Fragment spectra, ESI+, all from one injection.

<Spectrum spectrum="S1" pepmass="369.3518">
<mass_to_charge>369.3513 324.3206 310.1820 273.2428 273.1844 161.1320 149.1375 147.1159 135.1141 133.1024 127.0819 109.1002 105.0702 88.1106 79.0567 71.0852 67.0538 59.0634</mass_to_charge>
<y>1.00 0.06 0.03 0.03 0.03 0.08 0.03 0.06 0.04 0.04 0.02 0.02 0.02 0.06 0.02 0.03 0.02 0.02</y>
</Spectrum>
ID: Tentative composition C27H45+. Elutes at 8.0 min.

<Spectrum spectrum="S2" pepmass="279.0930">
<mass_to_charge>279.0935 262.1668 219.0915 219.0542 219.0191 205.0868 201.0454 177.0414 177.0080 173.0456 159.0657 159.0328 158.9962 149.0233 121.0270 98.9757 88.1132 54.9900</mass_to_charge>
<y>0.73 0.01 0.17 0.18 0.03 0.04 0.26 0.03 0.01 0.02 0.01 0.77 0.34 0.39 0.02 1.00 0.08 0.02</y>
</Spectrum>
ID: Reads as metal adduct ion. Elutes at 7.9 min.

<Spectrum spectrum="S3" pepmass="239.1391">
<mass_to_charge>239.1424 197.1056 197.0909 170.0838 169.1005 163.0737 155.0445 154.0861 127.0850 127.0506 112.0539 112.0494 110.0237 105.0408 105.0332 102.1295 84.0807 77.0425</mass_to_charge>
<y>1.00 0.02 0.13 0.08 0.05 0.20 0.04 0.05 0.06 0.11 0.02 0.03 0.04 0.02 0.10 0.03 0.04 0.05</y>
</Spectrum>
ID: Small ions: 155.0445 C6H7N2O3+, 110.0237 C5H4NO2+, 84.0807 C5H10N+. Elutes at 8.1 min.

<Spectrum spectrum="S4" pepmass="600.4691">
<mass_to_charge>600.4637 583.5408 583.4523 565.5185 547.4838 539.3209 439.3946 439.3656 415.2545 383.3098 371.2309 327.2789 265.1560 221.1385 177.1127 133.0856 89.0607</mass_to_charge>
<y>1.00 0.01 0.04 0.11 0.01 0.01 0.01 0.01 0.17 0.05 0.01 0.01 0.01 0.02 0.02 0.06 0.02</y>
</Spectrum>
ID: [M+NH4]+ of C30H62O10; probably Polidocanol, CCCCCCCCCCCCOCCOCCOCCOCCOCCOCCOCCOCCOCCO or a near isomer. Elutes at 8.2 min.
Fragment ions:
- 89.0607 C4H9O2+
- 133.0856 C6H13O3+
- 177.1127 C8H17O4+
- 221.1385 C10H21O5+
- 415.2545 C18H39O10+ (C12H27N lost)
- 600.4637 C30H66NO10+ precursor
Ranked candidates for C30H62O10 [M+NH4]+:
- Polidocanol, CCCCCCCCCCCCOCCOCCOCCOCCOCCOCCOCCOCCOCCO (71%)
- none of these (29%)

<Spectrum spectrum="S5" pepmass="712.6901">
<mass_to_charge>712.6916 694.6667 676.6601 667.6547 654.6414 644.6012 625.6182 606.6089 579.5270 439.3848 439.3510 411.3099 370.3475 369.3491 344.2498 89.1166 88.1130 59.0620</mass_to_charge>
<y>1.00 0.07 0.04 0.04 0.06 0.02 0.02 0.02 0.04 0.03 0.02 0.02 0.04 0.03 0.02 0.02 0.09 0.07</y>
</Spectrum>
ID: Small ions: 88.1130 C5H14N+. Elutes at 8.4 min.

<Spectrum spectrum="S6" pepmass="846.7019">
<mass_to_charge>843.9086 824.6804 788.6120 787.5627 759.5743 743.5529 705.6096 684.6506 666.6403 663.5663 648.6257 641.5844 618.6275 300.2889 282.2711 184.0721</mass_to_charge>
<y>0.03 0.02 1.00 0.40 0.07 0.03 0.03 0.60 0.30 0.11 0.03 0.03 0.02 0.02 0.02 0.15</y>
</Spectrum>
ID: Composition C48H96NO10+; not identified further. Elutes at 8.0 min.

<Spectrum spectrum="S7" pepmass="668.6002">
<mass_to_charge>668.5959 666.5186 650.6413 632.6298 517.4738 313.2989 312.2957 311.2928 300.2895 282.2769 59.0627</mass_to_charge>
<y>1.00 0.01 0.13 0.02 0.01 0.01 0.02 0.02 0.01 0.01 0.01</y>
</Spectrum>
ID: Tentative composition C42H79NNaO3+. This ion alone may not settle the call. Elutes at 8.1 min.

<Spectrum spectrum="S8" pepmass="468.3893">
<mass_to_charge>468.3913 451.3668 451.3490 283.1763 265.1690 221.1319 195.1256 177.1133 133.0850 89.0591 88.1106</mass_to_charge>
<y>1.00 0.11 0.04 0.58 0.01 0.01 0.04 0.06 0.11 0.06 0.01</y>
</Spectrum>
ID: Tentatively Hexaethylene glycol monododecyl ether, CCCCCCCCCCCCOCCOCCOCCOCCOCCOCCO or a related isomer (C24H50O7, [M+NH4]+). Elutes at 8.0 min.
Fragment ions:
- 283.1763 C12H27O7+ (C12H27N lost)
- 468.3913 C24H54NO7+ precursor
Ranked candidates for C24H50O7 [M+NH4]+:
- Hexaethylene glycol monododecyl ether, CCCCCCCCCCCCOCCOCCOCCOCCOCCOCCO (27%)
- CCCCCCCCCCC(C)OCCOCCOCCOCCOCCOCCO (in silico) (4%)
- CCCCCCCC(CCCC)OCCOCCOCCOCCOCCOCCO (3%)
- none of these (66%)

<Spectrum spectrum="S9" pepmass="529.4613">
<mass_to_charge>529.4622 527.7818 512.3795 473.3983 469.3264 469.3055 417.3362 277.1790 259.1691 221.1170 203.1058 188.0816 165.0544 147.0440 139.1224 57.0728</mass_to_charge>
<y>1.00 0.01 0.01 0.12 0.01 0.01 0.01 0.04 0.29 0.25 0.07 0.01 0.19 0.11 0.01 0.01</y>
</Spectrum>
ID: Tentatively CCCCCCCCCCCCCCCCCCOC(=O)C=Cc1cc(C(C)(C)C)c(O)c(C(C)(C)C)c1 or a related isomer (C35H60O3, [M+H]+). Elutes at 8.4 min.
Fragment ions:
- 147.0440 C9H7O2+
- 165.0544 C9H9O3+
- 203.1058 C13H15O2+
- 221.1170 C13H17O3+
- 259.1691 C17H23O2+
- 277.1790 C17H25O3+
- 473.3983 C31H53O3+ (C4H8 lost)
- 529.4622 C35H61O3+ precursor
Ranked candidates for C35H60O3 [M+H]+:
- CCCCCCCCCCCCCCCCCCOC(=O)C=Cc1cc(C(C)(C)C)c(O)c(C(C)(C)C)c1 (67%)
- none of these (33%)

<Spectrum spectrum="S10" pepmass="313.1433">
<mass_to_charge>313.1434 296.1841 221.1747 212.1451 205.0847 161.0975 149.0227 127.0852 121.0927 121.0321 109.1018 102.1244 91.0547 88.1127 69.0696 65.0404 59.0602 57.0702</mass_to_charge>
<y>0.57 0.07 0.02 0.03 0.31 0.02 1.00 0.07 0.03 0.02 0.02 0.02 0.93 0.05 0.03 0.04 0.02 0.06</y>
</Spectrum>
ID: [M+H]+ of C19H20O4; probably Benzyl butyl phthalate, CCCCOC(=O)c1ccccc1C(=O)OCc1ccccc1 or a near isomer. Elutes at 7.9 min.
Fragment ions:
- 57.0702 C4H9+
- 91.0547 C7H7+
- 149.0227 C8H5O3+ (C11H16O lost)
- 205.0847 C12H13O3+ (C7H8O lost)
- 313.1434 C19H21O4+ precursor
Ranked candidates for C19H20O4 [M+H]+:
- Benzyl butyl phthalate, CCCCOC(=O)c1ccccc1C(=O)OCc1ccccc1 (44%)
- none of these (56%)

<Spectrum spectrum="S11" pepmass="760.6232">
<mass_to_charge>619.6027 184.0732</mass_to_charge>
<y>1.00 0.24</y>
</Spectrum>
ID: Composition C43H87NO7P+; not identified further. Elutes at 8.3 min.
Fragment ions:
- 184.0732 C5H15NO4P+
- 619.6027 C41H79O3+ (C2H8NO4P lost)

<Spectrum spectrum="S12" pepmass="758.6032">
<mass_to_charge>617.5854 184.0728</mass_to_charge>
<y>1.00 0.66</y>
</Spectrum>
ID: Tentative composition C43H85NO7P+. Elutes at 8.0 min.
Fragment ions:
- 184.0728 C5H15NO4P+
- 617.5854 C41H77O3+ (C2H8NO4P lost)

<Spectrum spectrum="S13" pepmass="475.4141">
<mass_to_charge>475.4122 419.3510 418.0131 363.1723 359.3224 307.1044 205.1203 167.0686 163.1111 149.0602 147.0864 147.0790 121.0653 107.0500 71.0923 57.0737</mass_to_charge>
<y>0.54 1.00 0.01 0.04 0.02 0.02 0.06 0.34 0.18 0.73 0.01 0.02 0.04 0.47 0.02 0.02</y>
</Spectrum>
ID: Tentatively octadecyl 3-(3-tert-butyl-4-hydroxyphenyl)propanoate, CCCCCCCCCCCCCCCCCCOC(=O)CCc1ccc(O)c(C(C)(C)C)c1 or a related isomer (C31H54O3, [M+H]+). Class: Fatty Acyls. Elutes at 8.2 min.
Fragment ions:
- 107.0500 C7H7O+
- 121.0653 C8H9O+
- 149.0602 C9H9O2+
- 163.1111 C11H15O+
- 419.3510 C27H47O3+ (C4H8 lost)
- 475.4122 C31H55O3+ precursor
Ranked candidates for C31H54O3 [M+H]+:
- octadecyl 3-(3-tert-butyl-4-hydroxyphenyl)propanoate, CCCCCCCCCCCCCCCCCCOC(=O)CCc1ccc(O)c(C(C)(C)C)c1 (58%)
- tetradecyl 3-(3,5-ditert-butyl-4-hydroxyphenyl)propanoate, CCCCCCCCCCCCCCOC(=O)CCc1cc(C(C)(C)C)c(O)c(C(C)(C)C)c1 (6%)
- octadecan-2-yl 3-(3-tert-butyl-4-hydroxyphenyl)propanoate, CCCCCCCCCCCCCCCCC(C)OC(=O)CCc1ccc(O)c(C(C)(C)C)c1 (4%)
- octadecyl 3-(2-tert-butyl-4-hydroxyphenyl)propanoate, CCCCCCCCCCCCCCCCCCOC(=O)CCc1ccc(O)cc1C(C)(C)C (4%)
- none of these (28%)

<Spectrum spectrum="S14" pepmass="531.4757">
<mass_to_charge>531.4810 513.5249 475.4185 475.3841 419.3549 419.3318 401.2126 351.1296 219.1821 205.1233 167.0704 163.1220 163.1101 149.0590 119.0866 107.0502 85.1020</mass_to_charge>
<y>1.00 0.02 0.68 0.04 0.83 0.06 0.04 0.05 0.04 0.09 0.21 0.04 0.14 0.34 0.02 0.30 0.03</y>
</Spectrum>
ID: [M+H]+ of C35H62O3; probably Irganox 1076, CCCCCCCCCCCCCCCCCCOC(=O)CCc1cc(C(C)(C)C)c(O)c(C(C)(C)C)c1 or a near isomer. Elutes at 8.2 min.
Fragment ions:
- 107.0502 C7H7O+
- 149.0590 C9H9O2+
- 167.0704 C9H11O3+
- 205.1233 C13H17O2+
- 419.3549 C27H47O3+ (C8H16 lost)
- 531.4810 C35H63O3+ precursor
Ranked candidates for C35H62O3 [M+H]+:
- Irganox 1076, CCCCCCCCCCCCCCCCCCOC(=O)CCc1cc(C(C)(C)C)c(O)c(C(C)(C)C)c1 (76%)
- none of these (24%)

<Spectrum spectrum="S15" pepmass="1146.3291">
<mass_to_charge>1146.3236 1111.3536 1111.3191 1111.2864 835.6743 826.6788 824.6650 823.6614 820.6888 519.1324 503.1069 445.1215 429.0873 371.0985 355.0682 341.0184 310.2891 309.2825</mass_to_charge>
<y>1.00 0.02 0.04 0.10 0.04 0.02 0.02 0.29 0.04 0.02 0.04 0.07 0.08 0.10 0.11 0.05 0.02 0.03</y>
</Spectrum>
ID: Reads as siloxane background ion. This scan alone may not settle the call. Elutes at 8.1 min.

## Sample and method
Organism or sample type: Rattus norvegicus
Material: plasma
Time: 4 week of age
Method: RP LC-QTOF
Treatment: untrained control
Strain: high capacity runner (HCR)
Sex: Male
Project: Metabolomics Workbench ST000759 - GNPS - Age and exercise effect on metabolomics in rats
